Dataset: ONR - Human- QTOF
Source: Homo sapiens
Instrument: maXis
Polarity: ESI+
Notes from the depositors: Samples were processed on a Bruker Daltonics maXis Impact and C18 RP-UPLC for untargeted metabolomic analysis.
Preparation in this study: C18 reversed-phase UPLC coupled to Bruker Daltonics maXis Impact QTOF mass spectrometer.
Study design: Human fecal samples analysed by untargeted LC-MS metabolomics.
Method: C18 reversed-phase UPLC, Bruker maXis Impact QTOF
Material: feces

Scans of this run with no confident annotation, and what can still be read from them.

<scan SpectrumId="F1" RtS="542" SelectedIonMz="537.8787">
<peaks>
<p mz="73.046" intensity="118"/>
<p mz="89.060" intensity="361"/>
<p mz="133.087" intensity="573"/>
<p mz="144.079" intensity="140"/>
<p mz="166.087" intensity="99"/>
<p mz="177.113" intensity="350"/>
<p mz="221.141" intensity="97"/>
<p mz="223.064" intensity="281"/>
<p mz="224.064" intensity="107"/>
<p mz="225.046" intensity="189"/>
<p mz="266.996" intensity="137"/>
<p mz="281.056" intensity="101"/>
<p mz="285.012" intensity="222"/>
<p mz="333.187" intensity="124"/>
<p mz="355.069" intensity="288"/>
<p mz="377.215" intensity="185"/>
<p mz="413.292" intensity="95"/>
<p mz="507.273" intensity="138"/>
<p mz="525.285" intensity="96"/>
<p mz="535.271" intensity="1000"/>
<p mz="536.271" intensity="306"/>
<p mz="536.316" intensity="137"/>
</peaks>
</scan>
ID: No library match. No formula scored well. Fragments with one fitting formula: 166.087 C9H12NO2+, 133.087 C6H13O3+, 89.060 C4H9O2+.

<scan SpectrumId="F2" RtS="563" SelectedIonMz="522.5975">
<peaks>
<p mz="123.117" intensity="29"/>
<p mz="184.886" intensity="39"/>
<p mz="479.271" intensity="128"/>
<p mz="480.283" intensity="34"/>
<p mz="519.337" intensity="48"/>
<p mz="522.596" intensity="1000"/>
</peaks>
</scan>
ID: Composition C36H76N+; not identified further.

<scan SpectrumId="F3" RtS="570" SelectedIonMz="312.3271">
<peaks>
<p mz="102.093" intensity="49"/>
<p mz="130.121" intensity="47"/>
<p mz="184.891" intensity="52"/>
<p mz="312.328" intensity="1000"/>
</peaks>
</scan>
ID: Composition C20H42NO+; not identified further. This scan alone may not settle the call.

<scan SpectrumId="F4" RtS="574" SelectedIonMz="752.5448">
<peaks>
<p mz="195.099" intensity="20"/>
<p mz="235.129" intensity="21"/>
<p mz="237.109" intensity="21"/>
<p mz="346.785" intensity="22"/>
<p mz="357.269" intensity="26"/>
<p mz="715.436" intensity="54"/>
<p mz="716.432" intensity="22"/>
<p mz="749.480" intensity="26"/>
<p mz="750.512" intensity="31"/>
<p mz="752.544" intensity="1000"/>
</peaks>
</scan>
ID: Composition C44H75NNaO7+; not identified further. Another ion of the same compound would help confirm this.

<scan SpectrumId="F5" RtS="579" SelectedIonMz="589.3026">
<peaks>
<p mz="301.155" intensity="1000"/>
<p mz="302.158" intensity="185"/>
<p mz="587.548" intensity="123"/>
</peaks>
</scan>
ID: [M+H]+ of C33H40N4O6; a weak lead is CCC1=C(C)C(=O)NC1=Cc1[nH]c(Cc2[nH]c(CC3=NC(=O)C(C)=C3CC)c(CCC(=O)O)c2C)c(C)c1CCC(=O)O or something close to it. (p = 0.50).
Structure candidates for C33H40N4O6 [M+H]+, most likely first: 25% CCC1=C(C)C(=Cc2[nH]c(Cc3[nH]c(C=C4NC(=O)C(CC)=C4C)c(C)c3CCC(=O)O)c(CCC(=O)O)c2C)NC1=O; 20% CCC1=C(C)C(=Cc2[nH]c(Cc3[nH]c(C=C4NC(=O)C(C)=C4CC)c(C)c3CCC(=O)O)c(CCC(=O)O)c2C)NC1=O; 6% CCC1=C(C)C(=O)N=C1Cc1[nH]c(Cc2[nH]c(CC3=NC(=O)C(C)=C3CC)c(C)c2CCC(=O)O)c(CCC(=O)O)c1C; 4% CCC1=C(C)C(=O)NC1=Cc1[nH]c(Cc2[nH]c(CC3=NC(=O)C(C)=C3CC)c(CCC(=O)O)c2C)c(C)c1CCC(=O)O; 45% not listed

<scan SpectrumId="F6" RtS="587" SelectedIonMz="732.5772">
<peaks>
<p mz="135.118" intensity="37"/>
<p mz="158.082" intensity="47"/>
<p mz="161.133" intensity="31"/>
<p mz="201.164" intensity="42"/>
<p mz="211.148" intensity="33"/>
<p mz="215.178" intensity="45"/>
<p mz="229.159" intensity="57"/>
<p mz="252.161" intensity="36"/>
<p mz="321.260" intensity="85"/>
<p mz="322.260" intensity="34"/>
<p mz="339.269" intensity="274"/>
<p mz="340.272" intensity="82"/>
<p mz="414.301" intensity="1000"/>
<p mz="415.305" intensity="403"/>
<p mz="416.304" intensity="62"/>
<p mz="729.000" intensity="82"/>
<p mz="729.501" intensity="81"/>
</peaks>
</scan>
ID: Assigned ions: 414.301 C26H40NO3+, 339.269 C24H35O+, 321.260 C24H33+, 229.159 C16H21O+. C44H78NO7+; most likely C44H77NO7 as [M+H]+. No structure assigned. (p = 0.85).
Structure candidates for C44H77NO7 [M+H]+, most likely first: 16% CCCCCCC(O)CCCCCCCCCCC(=O)OC1CCC2(C)C(CCC3C2CC(O)C2(C)C(C(C)CCC(=O)NCC(=O)O)CCC32)C1 (in silico); 84% not listed

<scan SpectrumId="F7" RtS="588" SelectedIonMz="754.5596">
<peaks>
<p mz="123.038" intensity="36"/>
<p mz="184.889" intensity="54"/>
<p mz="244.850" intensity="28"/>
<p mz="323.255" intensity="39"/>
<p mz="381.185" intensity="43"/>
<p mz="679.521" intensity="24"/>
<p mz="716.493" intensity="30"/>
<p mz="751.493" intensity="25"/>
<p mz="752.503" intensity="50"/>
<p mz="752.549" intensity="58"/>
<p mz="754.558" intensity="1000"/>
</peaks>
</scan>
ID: Best ion formula, uncertain: C44H77NNaO7+. Another ion of the same compound would help confirm this.

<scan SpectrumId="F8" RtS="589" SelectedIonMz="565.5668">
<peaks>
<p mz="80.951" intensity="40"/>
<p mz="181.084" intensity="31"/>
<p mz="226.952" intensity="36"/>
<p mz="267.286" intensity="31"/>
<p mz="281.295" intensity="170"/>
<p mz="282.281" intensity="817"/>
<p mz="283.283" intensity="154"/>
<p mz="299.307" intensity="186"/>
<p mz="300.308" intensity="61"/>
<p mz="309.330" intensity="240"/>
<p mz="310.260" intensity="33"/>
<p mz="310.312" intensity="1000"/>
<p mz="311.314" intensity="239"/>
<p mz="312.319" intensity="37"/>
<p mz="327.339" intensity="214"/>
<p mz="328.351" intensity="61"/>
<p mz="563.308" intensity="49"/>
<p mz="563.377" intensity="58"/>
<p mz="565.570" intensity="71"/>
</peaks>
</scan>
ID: [M+H]+ of C36H72N2O2; probably N-[2-(hexadecanoylamino)ethyl]octadecanamide, CCCCCCCCCCCCCCCCCC(=O)NCCNC(=O)CCCCCCCCCCCCCCC or a near isomer. This scan alone may not settle the call. (p = 0.73).
Structure candidates for C36H72N2O2 [M+H]+, most likely first: 73% N-[2-(hexadecanoylamino)ethyl]octadecanamide, CCCCCCCCCCCCCCCCCC(=O)NCCNC(=O)CCCCCCCCCCCCCCC; 27% not listed

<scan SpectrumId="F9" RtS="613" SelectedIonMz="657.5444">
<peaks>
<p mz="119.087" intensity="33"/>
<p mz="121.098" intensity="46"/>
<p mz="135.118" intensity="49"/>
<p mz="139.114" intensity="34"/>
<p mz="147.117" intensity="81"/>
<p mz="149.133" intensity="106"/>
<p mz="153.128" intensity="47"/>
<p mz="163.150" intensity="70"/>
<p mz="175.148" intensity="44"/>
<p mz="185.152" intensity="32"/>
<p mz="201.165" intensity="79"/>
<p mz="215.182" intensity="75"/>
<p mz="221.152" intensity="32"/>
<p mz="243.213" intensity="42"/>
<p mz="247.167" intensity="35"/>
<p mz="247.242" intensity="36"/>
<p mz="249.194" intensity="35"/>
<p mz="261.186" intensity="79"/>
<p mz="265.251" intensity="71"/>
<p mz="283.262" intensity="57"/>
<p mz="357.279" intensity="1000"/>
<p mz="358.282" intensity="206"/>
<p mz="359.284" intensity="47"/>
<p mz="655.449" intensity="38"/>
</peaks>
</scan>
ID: Best ion formula, uncertain: C42H73O5+. Another ion of the same compound would help confirm this. (p = 0.54)

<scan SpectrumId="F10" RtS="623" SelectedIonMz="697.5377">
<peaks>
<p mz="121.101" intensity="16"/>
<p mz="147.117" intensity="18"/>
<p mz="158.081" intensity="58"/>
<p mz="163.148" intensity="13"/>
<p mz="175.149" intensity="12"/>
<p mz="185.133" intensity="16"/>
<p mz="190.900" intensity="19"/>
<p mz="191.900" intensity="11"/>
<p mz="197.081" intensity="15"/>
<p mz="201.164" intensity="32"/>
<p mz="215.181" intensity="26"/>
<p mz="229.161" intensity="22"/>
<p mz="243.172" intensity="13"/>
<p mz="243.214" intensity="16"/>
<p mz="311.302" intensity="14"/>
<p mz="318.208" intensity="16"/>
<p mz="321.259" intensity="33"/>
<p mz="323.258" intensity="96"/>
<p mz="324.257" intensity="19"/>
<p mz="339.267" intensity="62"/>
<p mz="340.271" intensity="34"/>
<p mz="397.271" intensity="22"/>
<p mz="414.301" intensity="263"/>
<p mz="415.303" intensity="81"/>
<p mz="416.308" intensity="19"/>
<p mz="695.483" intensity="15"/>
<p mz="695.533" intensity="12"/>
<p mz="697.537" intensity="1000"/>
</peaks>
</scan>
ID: Best ion formula, uncertain: C42H74NaO6+. This scan alone may not settle the call.

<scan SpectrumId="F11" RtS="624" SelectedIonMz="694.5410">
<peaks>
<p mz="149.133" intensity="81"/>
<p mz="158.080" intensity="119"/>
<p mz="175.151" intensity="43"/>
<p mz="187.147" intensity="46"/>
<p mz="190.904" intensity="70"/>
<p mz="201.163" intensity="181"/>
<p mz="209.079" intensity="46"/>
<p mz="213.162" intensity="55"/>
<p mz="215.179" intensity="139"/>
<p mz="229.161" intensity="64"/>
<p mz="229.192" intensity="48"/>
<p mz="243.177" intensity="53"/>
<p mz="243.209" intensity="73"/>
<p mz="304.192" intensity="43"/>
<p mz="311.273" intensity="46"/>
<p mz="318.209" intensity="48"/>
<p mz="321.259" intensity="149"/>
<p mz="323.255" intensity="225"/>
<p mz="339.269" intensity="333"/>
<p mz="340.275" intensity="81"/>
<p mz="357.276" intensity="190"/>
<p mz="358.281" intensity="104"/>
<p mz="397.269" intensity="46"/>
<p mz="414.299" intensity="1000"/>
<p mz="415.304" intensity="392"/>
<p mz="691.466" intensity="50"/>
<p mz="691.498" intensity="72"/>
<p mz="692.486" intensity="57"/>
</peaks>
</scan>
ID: Best ion formula, uncertain: C44H72NO5+. Another ion of the same compound would help confirm this.

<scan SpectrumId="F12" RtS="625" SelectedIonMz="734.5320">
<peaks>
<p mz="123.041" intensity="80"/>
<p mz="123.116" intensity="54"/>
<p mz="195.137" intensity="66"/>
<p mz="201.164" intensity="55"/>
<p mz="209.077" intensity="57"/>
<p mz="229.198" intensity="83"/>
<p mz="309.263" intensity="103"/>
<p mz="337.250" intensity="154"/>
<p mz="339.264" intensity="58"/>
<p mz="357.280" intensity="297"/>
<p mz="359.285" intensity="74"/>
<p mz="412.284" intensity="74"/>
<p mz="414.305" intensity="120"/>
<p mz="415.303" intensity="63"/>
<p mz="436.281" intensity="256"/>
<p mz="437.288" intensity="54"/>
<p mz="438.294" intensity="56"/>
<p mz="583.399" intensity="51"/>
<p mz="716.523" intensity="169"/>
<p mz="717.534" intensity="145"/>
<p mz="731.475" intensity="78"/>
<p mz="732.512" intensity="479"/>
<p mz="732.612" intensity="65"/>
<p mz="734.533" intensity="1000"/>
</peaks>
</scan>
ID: Main product ions: 716.523 C41H70N3O7+, 436.281 C23H38N3O5+, 357.280 C24H37O2+. Best ion formula, uncertain: C41H72N3O8+. (p = 0.58).
Structure candidates for C41H71N3O8 [M+H]+, most likely first: 10% CCCCCCCCOC(=O)CCC(C)C1CCC2C3C(OC(=O)CCN)CC4CC(OC(=O)CCN)CCC4(C)C3CC(OC(=O)CCN)C12C; 90% not listed

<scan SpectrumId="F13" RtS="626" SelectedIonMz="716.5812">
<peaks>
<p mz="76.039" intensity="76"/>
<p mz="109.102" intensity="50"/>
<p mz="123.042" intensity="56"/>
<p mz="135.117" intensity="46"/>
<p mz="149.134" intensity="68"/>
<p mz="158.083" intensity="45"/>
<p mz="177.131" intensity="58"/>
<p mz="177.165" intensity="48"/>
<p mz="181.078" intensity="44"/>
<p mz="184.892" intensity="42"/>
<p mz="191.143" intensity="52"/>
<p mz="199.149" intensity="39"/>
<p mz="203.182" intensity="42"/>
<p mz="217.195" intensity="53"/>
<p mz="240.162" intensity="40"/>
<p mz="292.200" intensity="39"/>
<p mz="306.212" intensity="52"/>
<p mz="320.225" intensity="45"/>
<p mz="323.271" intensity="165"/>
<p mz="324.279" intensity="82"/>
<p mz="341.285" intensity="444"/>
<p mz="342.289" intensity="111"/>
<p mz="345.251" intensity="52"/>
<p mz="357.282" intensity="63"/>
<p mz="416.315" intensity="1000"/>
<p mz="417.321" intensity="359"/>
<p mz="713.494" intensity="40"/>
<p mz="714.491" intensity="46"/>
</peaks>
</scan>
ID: C44H78NO6+; most likely C44H77NO6 as [M+H]+. No structure assigned. Likely class: Steroids and steroid derivatives. (p = 0.87).
Structure candidates for C44H77NO6 [M+H]+, most likely first: 17% CCCCCCC(O)CCCCCCCCCCC(=O)OC1CCC2(C)C(CCC3C2CCC2(C)C(C(C)CCC(=O)NCC(=O)O)CCC32)C1 (in silico); 83% not listed

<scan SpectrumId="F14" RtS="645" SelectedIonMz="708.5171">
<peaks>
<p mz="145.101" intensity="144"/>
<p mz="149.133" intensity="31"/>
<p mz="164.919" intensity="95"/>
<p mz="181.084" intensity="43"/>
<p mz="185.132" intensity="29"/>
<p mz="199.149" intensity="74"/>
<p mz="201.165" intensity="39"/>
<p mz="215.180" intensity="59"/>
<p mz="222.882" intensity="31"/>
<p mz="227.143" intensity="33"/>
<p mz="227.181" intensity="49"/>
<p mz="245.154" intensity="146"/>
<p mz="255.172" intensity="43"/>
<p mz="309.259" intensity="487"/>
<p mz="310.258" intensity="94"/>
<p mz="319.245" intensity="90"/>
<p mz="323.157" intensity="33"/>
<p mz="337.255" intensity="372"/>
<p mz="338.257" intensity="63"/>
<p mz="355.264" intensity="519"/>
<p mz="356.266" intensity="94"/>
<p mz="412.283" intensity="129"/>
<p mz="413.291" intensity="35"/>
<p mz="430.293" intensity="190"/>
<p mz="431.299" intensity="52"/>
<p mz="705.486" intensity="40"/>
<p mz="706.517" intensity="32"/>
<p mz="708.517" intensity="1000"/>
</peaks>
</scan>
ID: C42H71NNaO6+; most likely C42H71NO6 as [M+Na]+. No structure assigned. Another ion of the same compound would help confirm this. (p = 0.84)

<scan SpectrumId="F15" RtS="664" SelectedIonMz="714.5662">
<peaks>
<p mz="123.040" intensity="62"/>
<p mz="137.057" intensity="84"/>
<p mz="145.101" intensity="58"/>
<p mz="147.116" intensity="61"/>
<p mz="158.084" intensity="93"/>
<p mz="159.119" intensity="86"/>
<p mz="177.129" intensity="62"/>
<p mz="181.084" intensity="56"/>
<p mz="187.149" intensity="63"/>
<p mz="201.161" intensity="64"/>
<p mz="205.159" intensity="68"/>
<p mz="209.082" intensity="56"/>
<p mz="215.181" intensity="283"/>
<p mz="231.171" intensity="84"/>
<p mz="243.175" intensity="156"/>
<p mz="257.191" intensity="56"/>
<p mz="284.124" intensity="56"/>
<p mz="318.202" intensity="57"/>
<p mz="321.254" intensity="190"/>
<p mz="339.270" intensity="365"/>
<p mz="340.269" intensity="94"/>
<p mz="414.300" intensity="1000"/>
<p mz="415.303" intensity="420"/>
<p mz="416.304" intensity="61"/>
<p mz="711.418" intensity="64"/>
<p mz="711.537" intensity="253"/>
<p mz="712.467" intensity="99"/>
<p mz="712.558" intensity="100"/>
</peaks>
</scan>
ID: Best ion formula, uncertain: C44H76NO6+. This spectrum alone may not be enough to confirm it. (p = 0.63)

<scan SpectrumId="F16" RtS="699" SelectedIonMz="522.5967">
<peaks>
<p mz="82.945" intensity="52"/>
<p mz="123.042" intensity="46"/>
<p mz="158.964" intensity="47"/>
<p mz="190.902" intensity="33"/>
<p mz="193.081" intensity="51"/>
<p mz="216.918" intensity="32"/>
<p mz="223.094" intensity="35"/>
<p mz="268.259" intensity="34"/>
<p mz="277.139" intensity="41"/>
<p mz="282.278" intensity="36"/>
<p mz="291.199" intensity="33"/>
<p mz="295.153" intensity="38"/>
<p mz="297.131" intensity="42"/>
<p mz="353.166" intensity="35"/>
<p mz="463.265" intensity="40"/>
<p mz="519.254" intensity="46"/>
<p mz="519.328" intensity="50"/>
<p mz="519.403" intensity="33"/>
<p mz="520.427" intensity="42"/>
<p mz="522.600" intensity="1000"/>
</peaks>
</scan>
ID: Best ion formula, uncertain: C36H76N+. This scan alone may not settle the call.

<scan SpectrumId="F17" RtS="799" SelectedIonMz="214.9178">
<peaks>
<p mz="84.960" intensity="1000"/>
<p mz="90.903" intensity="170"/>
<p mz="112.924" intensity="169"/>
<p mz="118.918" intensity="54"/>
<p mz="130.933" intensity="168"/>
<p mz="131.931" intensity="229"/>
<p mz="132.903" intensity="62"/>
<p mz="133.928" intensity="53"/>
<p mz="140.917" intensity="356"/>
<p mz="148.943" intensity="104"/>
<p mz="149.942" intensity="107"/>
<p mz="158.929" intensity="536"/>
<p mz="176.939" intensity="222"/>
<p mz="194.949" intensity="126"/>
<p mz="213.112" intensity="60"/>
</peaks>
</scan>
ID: Likely inorganic or metal-containing ion. (p = 0.80)
